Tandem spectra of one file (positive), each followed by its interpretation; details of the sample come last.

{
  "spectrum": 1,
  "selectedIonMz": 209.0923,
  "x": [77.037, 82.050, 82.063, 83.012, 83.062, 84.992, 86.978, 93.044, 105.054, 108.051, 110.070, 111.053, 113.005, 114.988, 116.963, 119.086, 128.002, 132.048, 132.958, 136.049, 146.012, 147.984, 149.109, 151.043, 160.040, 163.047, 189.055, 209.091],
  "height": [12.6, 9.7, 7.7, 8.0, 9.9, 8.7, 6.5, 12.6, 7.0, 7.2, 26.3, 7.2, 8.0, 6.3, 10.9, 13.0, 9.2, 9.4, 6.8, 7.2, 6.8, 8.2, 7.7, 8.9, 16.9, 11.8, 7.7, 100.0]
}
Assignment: Small ions: 105.054 C4H9O3+, 83.062 C4H7N2+. Retention time: 2.7 min.

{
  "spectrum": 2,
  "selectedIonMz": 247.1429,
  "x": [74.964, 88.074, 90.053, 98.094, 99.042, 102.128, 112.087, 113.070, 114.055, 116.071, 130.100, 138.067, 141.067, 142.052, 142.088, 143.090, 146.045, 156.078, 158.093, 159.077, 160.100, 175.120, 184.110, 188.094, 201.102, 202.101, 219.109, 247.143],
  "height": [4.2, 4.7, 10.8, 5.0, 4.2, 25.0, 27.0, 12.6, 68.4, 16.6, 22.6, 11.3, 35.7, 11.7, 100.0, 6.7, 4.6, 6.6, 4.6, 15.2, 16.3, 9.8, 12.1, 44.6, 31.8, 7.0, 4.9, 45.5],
  "assignment": ["", "", "", "", "", "C6H16N+ (C3H3N3O4 lost)", "C5H10N3+ (C4H9NO4 lost)", "", "C5H8NO2+ (C4H11N3O2 lost)", "C5H10NO2+ (C4H9N3O2 lost)", "", "C6H8N3O+ (C3H11NO3 lost)", "C6H9N2O2+ (C3H10N2O2 lost)", "C6H8NO3+ (C3H11N3O lost)", "C7H12NO2+ (C2H7N3O2 lost)", "", "C5H8NO4+ (C4H11N3 lost)", "C6H10N3O2+ (C3H9NO2 lost)", "C6H12N3O2+ (C3H7NO2 lost)", "C6H11N2O3+ (C3H8N2O lost)", "", "C6H15N4O2+ (C3H4O2 lost)", "C8H14N3O2+ (CH5NO2 lost)", "C8H14NO4+ (CH5N3 lost)", "", "", "C7H15N4O4+ (C2H4 lost)", "C9H19N4O4+ (precursor)"]
}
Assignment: C9H19N4O4+; most likely C9H18N4O4 as [M+H]+. No structure assigned. Retention time: 2.4 min.

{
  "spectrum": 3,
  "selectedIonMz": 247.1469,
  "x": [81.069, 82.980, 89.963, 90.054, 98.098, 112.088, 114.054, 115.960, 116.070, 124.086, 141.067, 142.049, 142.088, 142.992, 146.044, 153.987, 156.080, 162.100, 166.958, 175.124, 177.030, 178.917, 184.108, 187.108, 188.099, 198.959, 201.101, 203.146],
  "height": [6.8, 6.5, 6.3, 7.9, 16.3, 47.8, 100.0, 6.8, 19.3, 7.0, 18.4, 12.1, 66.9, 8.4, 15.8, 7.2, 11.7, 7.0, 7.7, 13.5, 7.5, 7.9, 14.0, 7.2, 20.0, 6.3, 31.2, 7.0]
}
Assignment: Tentative formulas, best first: C14H19N2O2+, score 0.11. Small ions: 116.070 C5H10NO2+, 98.098 C6H12N+, 90.054 C3H8NO2+. Retention time: 1.7 min.

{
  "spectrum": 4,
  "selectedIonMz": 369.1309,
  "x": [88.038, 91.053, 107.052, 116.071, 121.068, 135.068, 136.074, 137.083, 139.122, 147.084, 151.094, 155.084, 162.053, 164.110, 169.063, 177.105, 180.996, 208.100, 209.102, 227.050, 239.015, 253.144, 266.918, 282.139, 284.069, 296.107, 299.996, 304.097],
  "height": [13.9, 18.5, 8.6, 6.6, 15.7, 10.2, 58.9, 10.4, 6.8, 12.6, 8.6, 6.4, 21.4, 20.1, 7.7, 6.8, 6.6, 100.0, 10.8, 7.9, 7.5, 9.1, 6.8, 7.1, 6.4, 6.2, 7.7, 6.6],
  "assignment": ["C3H6NO2+", "C7H7+", "", "C5H10NO2+", "", "C5H11O4+", "", "C5H13O4+", "C8H15N2+", "", "", "C7H11N2O2+", "", "C10H14NO+", "C7H9N2O3+", "C10H13N2O+ (C6H8O7 lost)", "", "", "", "C5H11N2O8+ (C11H10 lost)", "", "C14H21O4+ (C2N2O4 lost)", "", "", "", "", "", ""]
}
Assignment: Best ion formula, uncertain: C16H21N2O8+. Retention time: 2.8 min.

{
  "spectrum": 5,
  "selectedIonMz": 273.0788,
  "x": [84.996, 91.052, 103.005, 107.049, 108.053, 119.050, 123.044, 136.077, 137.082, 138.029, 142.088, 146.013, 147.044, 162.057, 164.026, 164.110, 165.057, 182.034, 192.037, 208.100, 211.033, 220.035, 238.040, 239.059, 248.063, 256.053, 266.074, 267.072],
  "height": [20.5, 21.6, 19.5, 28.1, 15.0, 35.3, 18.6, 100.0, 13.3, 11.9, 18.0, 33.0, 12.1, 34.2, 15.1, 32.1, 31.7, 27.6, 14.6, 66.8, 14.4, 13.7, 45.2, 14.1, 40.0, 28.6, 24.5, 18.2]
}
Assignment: Precursor loses NH3 to 256.053. Retention time: 3.1 min.

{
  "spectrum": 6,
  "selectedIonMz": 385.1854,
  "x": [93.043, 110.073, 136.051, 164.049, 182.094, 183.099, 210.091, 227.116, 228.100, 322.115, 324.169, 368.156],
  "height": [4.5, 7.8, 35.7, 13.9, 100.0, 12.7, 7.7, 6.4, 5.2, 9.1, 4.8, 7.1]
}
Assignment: Tentative formulas, best first: C13H30N4O7P+, score 0.23; C18H26N4NaO4+, score 0.10. Retention time: 2.4 min.

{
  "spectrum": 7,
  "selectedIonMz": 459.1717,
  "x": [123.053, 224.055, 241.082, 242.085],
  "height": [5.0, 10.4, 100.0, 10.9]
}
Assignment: Tentative formulas, best first: C22H27N4O5S+, score 0.25. Retention time: 2.4 min.

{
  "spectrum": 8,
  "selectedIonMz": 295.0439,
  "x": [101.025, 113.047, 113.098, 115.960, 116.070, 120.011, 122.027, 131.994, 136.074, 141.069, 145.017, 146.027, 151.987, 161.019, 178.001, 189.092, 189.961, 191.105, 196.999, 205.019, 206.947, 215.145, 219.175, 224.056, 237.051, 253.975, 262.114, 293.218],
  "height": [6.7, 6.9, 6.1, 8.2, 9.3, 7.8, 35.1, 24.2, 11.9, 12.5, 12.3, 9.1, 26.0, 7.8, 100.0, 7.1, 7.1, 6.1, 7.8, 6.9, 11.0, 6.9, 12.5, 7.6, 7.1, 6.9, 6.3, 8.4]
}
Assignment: Small ions: 116.070 C5H10NO2+. Retention time: 3.0 min.

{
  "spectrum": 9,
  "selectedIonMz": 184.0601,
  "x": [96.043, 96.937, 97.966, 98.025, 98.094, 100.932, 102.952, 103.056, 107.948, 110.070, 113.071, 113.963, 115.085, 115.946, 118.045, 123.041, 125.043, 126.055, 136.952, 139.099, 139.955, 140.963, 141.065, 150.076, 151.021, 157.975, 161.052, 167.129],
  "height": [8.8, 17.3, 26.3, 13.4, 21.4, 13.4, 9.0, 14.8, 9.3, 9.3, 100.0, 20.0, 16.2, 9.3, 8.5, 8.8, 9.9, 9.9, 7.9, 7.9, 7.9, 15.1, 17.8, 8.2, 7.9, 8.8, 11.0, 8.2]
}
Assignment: Small ions: 98.025 C4H4NO2+. Retention time: 2.6 min.

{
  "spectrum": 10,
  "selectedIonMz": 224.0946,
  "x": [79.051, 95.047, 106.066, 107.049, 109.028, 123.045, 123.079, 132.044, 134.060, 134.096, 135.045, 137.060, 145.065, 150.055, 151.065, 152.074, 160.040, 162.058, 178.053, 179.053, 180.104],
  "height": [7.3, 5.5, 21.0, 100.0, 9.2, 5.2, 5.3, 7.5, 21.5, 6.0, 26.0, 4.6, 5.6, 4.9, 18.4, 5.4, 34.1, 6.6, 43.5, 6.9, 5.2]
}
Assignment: Tentative formulas, best first: C11H14NO4+, score 0.16. Precursor loses C2H6O to 178.053. Retention time: 2.8 min.

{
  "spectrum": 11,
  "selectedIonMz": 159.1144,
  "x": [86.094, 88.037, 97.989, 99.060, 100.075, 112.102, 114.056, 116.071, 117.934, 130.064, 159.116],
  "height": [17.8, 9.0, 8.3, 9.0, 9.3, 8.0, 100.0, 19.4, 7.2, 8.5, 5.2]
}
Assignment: Precursor loses C2H7N to 114.056. Small ions: 116.071 C5H10NO2+, 114.056 C5H8NO2+. Retention time: 2.7 min.

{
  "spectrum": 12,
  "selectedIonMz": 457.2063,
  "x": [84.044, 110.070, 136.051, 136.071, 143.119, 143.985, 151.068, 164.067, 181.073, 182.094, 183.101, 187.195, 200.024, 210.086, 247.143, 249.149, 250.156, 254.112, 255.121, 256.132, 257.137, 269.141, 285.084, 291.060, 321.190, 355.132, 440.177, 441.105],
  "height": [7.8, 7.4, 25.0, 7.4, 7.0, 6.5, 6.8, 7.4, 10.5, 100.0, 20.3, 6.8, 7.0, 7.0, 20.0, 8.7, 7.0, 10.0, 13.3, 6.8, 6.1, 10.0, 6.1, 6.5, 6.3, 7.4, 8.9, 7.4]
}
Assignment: Tentative formulas, best first: C23H29N4O6+, score 0.21. Retention time: 2.7 min.

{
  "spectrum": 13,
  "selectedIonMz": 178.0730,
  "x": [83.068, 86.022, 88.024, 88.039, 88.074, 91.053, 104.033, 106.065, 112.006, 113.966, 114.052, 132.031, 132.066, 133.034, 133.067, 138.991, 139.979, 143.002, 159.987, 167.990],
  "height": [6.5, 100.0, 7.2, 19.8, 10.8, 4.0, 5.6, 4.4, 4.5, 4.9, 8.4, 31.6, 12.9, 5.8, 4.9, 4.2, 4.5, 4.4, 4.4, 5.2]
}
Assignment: Precursor loses CH2O2 to 132.066, C2H6O to 132.031. Small ions: 88.074 C4H10NO+. Retention time: 2.4 min.

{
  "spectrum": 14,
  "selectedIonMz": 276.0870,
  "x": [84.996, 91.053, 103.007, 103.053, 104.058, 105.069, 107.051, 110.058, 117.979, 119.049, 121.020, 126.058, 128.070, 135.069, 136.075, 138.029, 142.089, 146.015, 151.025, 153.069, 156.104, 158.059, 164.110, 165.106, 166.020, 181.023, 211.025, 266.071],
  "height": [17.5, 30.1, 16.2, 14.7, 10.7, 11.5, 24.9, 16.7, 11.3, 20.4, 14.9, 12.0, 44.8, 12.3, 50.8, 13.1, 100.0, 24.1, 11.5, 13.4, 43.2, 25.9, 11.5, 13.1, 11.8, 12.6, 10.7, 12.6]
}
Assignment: Precursor loses C2H8NO4P to 135.069. Retention time: 3.1 min.

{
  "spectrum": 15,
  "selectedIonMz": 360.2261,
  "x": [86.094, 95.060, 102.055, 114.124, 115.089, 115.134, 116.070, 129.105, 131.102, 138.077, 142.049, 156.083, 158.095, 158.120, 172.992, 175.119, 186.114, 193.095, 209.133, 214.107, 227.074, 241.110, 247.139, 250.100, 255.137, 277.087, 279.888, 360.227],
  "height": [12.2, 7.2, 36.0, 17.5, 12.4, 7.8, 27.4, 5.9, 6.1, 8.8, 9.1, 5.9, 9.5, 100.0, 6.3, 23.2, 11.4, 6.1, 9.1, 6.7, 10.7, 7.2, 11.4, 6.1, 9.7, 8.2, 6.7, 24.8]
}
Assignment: Small ions: 129.105 C6H13N2O+, 116.070 C5H10NO2+, 115.089 C5H11N2O+, 102.055 C4H8NO2+. Retention time: 2.8 min.

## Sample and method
Mass spectrometer: maXis
Study design: Synthetic mixtures of conjugated bile acids were made by coupling bile acids with amino acids and analysed by LC-MS/MS to build reference spectra. These standards support reverse metabolomics searches of public data. There are no biological groups to compare.
Run type: standard
Material: synthetic conjugated bile acid mixture (bile acids CA, CDCA, DCA, HDCA, UDCA, muricholic acids with amino acids)
Method: maXis Q-ToF LC-MS/MS
Dataset: Synthetic Conjugated Bile Acid Mixtures qtof
